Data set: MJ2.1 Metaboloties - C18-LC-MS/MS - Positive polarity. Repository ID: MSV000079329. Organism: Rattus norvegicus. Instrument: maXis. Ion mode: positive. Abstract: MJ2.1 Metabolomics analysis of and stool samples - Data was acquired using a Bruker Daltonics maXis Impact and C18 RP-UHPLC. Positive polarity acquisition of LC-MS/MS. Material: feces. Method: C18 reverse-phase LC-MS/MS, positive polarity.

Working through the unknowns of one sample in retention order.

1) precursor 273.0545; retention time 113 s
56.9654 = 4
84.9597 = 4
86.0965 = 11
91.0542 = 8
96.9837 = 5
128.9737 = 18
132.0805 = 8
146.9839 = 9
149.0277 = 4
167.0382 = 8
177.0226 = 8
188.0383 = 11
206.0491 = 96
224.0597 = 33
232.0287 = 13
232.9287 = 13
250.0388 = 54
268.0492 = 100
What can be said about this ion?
Reads as calcium adduct ion (CaC12H13N2O3+).

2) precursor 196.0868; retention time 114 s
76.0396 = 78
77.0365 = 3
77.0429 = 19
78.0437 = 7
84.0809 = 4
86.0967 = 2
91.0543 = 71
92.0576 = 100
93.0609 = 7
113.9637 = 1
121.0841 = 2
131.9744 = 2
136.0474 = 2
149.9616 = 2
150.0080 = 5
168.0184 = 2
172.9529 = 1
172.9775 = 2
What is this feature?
Small ions: 91.0543 C7H7+, 76.0396 C2H6NO2+. Commonly read as 91.0543 (benzyl or tropylium), though other structures fit. Formula: undetermined. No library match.

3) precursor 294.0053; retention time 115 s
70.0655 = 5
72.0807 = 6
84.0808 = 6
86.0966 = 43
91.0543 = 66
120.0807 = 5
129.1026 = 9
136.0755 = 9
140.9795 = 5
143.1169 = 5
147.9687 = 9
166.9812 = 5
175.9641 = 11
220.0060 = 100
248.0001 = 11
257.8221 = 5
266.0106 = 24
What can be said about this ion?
Neutral losses: CO to 266.0106, CH2O2 to 248.0001, C2H2O3 to 220.0060. Small ions: 91.0543 C7H7+, 86.0966 C5H12N+, 84.0808 C5H10N+, 72.0807 C4H10N+. Commonly read as 91.0543 (benzyl or tropylium), 86.0966 (leucine or isoleucine immonium), though other structures fit. Formula: undetermined. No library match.

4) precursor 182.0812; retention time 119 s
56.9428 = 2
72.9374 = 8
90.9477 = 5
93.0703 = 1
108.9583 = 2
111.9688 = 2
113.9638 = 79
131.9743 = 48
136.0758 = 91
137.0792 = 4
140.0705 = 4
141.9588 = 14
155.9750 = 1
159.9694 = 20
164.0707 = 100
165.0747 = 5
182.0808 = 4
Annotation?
Tentative composition C9H12NO3+.
Structure candidates for C9H11NO3 [M+H]+, most likely first: Tyrosine, NC(Cc1ccc(O)cc1)C(=O)O (0.12); none of these (0.88)
Peak formulas, by exact mass: 182.0808 C9H12NO3+ (precursor); 164.0707 C9H10NO2+; 136.0758 C8H10NO+

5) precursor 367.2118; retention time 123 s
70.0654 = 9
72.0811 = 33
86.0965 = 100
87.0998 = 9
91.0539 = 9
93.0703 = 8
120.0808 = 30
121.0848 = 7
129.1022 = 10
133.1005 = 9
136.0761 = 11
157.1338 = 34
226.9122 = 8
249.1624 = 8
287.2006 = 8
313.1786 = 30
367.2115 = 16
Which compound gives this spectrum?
Small ions: 157.1338 C8H17N2O+, 136.0761 C8H10NO+, 133.1005 C10H13+, 129.1022 C6H13N2O+, 120.0808 C8H10N+, 93.0703 C7H9+, 91.0539 C7H7+, 86.0965 C5H12N+, 72.0811 C4H10N+, 70.0654 C4H8N+. Commonly read as 120.0808 (phenylalanine immonium), 86.0965 (leucine or isoleucine immonium), though other structures fit. Formula: undetermined. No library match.

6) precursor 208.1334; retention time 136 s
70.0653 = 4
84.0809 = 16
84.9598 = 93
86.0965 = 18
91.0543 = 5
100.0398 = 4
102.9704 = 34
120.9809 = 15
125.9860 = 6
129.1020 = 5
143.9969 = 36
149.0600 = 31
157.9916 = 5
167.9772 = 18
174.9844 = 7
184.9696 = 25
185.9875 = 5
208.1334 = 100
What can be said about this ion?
Tentative composition C12H18NO2+. Much of the strong signal is not assigned to this ion.

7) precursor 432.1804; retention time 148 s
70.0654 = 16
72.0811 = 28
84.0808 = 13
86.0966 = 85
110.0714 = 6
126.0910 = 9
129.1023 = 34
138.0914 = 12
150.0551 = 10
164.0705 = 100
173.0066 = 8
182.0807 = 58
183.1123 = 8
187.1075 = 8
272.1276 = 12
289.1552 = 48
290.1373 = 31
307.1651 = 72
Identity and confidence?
Small ions: 138.0914 C8H12NO+, 129.1023 C6H13N2O+, 86.0966 C5H12N+, 84.0808 C5H10N+, 72.0811 C4H10N+, 70.0654 C4H8N+. Commonly read as 86.0966 (leucine or isoleucine immonium), 70.0654 (proline immonium), though other structures fit. Formula candidates: C18H30N3O7S+ 0.13. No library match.

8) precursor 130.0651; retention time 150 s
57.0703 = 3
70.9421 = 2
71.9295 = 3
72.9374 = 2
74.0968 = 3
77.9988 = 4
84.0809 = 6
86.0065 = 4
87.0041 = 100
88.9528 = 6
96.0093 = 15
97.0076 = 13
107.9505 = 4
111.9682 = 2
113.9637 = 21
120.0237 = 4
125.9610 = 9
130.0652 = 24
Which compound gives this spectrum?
Tentative composition C9H8N+. Possibly formed in the source. Much of the strong signal is not assigned to this ion.
